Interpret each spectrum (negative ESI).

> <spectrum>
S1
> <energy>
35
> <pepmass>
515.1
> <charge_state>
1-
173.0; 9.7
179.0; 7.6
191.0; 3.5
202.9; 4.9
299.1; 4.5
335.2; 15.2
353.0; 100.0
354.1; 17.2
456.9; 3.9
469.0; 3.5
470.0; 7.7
Tentative composition C25H23O12-. This spectrum alone may not be enough to confirm it. It comes off at 1900 s.

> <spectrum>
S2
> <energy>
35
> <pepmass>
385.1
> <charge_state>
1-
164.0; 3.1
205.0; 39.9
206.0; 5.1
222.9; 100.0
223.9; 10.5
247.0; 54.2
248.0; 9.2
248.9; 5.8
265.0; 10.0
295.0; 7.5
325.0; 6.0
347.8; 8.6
Tentative composition C17H21O10-. This spectrum alone may not be enough to confirm it. It comes off at 1339 s.

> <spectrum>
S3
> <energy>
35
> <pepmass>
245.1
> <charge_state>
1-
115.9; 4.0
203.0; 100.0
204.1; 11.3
Tentative composition C13H13N2O3-. This spectrum alone may not be enough to confirm it. It comes off at 1859 s.

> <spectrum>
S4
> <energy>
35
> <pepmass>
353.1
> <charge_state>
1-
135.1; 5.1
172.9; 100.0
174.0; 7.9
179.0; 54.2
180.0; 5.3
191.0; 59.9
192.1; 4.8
Tentative composition C16H17O9-. This spectrum alone may not be enough to confirm it. It comes off at 1209 s.

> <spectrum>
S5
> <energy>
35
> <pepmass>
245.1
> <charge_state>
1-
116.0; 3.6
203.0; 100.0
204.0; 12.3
Tentative composition C13H13N2O3-. This spectrum alone may not be enough to confirm it. It comes off at 1870 s.

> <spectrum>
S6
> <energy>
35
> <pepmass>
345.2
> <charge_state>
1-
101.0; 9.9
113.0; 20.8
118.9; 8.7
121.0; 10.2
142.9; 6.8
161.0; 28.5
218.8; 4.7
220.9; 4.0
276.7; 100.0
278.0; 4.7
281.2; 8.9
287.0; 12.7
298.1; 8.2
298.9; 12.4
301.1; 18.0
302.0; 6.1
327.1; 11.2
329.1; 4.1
Tentative composition C16H25O8-. This spectrum alone may not be enough to confirm it. It comes off at 1636 s.

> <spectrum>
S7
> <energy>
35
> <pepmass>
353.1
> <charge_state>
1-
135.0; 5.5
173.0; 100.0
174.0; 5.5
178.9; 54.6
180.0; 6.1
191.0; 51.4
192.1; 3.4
Tentative composition C16H17O9-. This spectrum alone may not be enough to confirm it. It comes off at 1206 s.

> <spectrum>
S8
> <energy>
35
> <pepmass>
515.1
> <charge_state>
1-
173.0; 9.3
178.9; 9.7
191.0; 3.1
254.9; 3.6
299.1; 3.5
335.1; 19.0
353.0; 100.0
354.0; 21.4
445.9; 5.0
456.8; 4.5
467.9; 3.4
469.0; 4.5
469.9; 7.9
Tentatively Isochlorogenic acid A, O=C(C=Cc1ccc(O)c(O)c1)OC1CC(O)(C(=O)O)CC(OC(=O)C=Cc2ccc(O)c(O)c2)C1O or a related isomer (C25H24O12, [M-H]-). This spectrum alone may not be enough to confirm it. It comes off at 1909 s.
Structure candidates for C25H24O12 [M-H]-, most likely first: 27% Cynarin, O=C(C=Cc1ccc(O)c(O)c1)OC1CC(OC(=O)C=Cc2ccc(O)c(O)c2)(C(=O)O)CC(O)C1O | 15% 3,4-di-O-caffeoylquinic acid, O=C(C=Cc1ccc(O)c(O)c1)OC1CC(O)(C(=O)O)CC(O)C1OC(=O)C=Cc1ccc(O)c(O)c1 | 14% Isochlorogenic acid A, O=C(C=Cc1ccc(O)c(O)c1)OC1CC(O)(C(=O)O)CC(OC(=O)C=Cc2ccc(O)c(O)c2)C1O | 7% 1,4-Dicaffeoylquinic acid, O=C(C=Cc1ccc(O)c(O)c1)OC1C(O)CC(OC(=O)C=Cc2ccc(O)c(O)c2)(C(=O)O)CC1O | 3% O=C(C=Cc1ccc(O)c(O)c1)OC1CC(O)(C(=O)O)CC(O)C1OC(=O)C=Cc1cccc(O)c1O | 34% other

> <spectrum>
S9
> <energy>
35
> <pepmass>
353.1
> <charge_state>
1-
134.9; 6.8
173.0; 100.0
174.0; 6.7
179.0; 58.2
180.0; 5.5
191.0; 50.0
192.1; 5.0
Tentative composition C16H17O9-. This spectrum alone may not be enough to confirm it. It comes off at 1204 s.

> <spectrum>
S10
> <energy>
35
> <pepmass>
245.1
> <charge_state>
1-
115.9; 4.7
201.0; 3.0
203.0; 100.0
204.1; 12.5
Tentative composition C13H13N2O3-. This spectrum alone may not be enough to confirm it. It comes off at 1867 s.

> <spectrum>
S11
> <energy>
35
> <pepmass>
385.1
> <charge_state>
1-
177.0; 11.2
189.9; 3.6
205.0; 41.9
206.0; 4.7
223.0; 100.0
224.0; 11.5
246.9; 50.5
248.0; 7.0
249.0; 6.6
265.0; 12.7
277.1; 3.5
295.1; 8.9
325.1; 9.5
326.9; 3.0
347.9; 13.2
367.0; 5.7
Tentative composition C17H21O10-. This spectrum alone may not be enough to confirm it. It comes off at 1335 s.

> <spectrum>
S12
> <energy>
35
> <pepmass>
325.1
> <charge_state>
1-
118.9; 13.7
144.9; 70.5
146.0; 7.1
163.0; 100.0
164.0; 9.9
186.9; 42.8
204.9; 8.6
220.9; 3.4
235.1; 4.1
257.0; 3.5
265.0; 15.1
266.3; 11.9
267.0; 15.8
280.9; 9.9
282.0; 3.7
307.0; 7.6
Tentative composition C15H17O8-. This spectrum alone may not be enough to confirm it. It comes off at 1266 s.

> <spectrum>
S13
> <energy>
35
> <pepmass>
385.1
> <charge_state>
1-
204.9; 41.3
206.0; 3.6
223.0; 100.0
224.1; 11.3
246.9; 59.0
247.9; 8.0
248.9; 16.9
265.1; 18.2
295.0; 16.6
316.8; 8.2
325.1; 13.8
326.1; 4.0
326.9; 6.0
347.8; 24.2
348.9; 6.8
Tentative composition C17H21O10-. This spectrum alone may not be enough to confirm it. It comes off at 1353 s.

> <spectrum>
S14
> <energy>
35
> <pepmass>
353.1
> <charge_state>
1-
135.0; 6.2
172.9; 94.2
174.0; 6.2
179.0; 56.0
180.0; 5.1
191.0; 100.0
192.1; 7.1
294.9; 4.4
Tentative composition C16H17O9-. This spectrum alone may not be enough to confirm it. It comes off at 1211 s.

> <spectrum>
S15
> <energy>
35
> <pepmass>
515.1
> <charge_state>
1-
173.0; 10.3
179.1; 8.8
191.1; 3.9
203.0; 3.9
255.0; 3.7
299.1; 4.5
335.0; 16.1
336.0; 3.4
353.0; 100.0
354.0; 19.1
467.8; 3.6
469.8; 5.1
Tentatively 3,4-di-O-caffeoylquinic acid, O=C(C=Cc1ccc(O)c(O)c1)OC1CC(O)(C(=O)O)CC(O)C1OC(=O)C=Cc1ccc(O)c(O)c1 (C25H24O12, [M-H]-). This spectrum alone may not be enough to confirm it. It comes off at 1907 s.
Structure candidates for C25H24O12 [M-H]-, most likely first: 54% 3,4-di-O-caffeoylquinic acid, O=C(C=Cc1ccc(O)c(O)c1)OC1CC(O)(C(=O)O)CC(O)C1OC(=O)C=Cc1ccc(O)c(O)c1 | 4% Isochlorogenic acid A, O=C(C=Cc1ccc(O)c(O)c1)OC1CC(O)(C(=O)O)CC(OC(=O)C=Cc2ccc(O)c(O)c2)C1O | 42% other

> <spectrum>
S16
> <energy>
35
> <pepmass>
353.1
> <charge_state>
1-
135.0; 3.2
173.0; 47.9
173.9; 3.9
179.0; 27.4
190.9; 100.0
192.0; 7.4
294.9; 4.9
Tentative composition C16H17O9-. This spectrum alone may not be enough to confirm it. It comes off at 1214 s.

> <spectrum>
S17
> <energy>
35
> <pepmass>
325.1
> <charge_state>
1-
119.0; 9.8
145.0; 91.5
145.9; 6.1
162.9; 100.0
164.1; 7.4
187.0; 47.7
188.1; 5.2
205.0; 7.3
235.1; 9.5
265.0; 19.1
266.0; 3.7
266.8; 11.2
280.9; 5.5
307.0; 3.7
Tentative composition C15H17O8-. This spectrum alone may not be enough to confirm it. It comes off at 1262 s.

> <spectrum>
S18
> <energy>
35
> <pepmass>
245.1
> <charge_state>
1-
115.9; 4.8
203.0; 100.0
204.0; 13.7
Tentative composition C13H13N2O3-. This spectrum alone may not be enough to confirm it. It comes off at 1865 s.

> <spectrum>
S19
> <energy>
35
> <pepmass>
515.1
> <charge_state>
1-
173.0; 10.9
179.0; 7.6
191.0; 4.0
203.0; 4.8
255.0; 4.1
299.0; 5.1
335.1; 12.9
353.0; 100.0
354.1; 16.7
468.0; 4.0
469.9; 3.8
Tentatively 3,4-di-O-caffeoylquinic acid, O=C(C=Cc1ccc(O)c(O)c1)OC1CC(O)(C(=O)O)CC(O)C1OC(=O)C=Cc1ccc(O)c(O)c1 (C25H24O12, [M-H]-). This spectrum alone may not be enough to confirm it. It comes off at 1902 s.
Structure candidates for C25H24O12 [M-H]-, most likely first: 52% 3,4-di-O-caffeoylquinic acid, O=C(C=Cc1ccc(O)c(O)c1)OC1CC(O)(C(=O)O)CC(O)C1OC(=O)C=Cc1ccc(O)c(O)c1 | 4% Isochlorogenic acid A, O=C(C=Cc1ccc(O)c(O)c1)OC1CC(O)(C(=O)O)CC(OC(=O)C=Cc2ccc(O)c(O)c2)C1O | 44% other

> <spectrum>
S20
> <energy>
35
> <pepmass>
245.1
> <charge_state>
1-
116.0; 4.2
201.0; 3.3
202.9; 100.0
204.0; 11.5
Tentative composition C13H13N2O3-. This spectrum alone may not be enough to confirm it. It comes off at 1856 s.

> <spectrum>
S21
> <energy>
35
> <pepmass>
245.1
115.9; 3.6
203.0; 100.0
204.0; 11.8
Tentative composition C13H13N2O3-. This spectrum alone may not be enough to confirm it. It comes off at 1862 s.

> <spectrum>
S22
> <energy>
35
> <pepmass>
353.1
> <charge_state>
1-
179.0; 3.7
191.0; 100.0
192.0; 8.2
Tentative composition C16H17O9-. This spectrum alone may not be enough to confirm it. It comes off at 1239 s.
Structure candidates for C16H18O9 [M-H]-, most likely first: 36% Cryptochlorogenic acid, O=C(C=Cc1ccc(O)c(O)c1)OC1C(O)CC(O)(C(=O)O)CC1O | 7% Chlorogenic Acid, O=C(C=Cc1ccc(O)c(O)c1)OC1CC(O)(C(=O)O)CC(O)C1O | 57% other

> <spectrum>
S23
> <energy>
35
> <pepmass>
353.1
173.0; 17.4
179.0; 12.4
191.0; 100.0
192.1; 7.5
Tentative composition C16H17O9-. This spectrum alone may not be enough to confirm it. It comes off at 1216 s.

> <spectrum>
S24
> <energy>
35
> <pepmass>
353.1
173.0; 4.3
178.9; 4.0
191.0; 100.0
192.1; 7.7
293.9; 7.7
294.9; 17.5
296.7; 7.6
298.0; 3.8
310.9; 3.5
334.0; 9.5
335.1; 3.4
Tentative composition C16H17O9-. This spectrum alone may not be enough to confirm it. It comes off at 1348 s.

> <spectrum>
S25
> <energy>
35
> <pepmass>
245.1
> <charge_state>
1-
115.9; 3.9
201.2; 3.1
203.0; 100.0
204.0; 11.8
Tentative composition C13H13N2O3-. This spectrum alone may not be enough to confirm it. It comes off at 1875 s.

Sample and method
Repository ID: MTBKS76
